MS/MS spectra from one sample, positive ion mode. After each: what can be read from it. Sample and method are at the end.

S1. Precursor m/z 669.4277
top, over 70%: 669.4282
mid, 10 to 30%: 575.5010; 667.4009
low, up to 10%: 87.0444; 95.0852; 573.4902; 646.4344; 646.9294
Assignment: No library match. No formula scored well. Low-mass fragments fit 95.0852 C7H11+, 87.0444 C4H7O2+. Retention time: 9.8 min.

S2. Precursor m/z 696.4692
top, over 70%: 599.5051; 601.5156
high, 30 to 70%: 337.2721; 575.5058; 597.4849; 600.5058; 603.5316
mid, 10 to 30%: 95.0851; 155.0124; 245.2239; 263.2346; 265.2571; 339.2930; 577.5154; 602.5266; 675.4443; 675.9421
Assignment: Tentative composition C39H68O8P+. The selected precursor is its M+1 isotope peak. Retention time: 10.0 min.

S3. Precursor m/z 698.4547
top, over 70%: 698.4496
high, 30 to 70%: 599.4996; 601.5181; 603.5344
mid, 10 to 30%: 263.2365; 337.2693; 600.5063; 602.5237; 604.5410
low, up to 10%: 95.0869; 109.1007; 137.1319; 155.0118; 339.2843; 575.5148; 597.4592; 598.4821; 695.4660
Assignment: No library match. No formula scored well. Low-mass fragments fit 137.1319 C10H17+, 109.1007 C8H13+. Retention time: 10.0 min.

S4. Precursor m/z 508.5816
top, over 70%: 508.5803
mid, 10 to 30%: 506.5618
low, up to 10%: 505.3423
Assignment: The ion is C35H74N+. A better scan would help confirm this. Retention time: 10.5 min.

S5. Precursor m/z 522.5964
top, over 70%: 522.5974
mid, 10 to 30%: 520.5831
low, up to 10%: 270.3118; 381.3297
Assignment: The ion is C36H76N+. Retention time: 10.5 min.

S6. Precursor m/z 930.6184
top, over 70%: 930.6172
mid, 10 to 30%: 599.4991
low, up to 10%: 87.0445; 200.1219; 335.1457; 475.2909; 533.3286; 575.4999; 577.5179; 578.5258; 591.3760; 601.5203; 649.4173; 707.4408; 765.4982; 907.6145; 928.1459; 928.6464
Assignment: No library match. No formula scored well. Low-mass fragments fit 87.0445 C4H7O2+. Retention time: 11.3 min.

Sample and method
Acquired on: maXis
Run type: blank
Method: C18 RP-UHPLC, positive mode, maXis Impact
Study: GFOP - Food - Plate11 grain nut
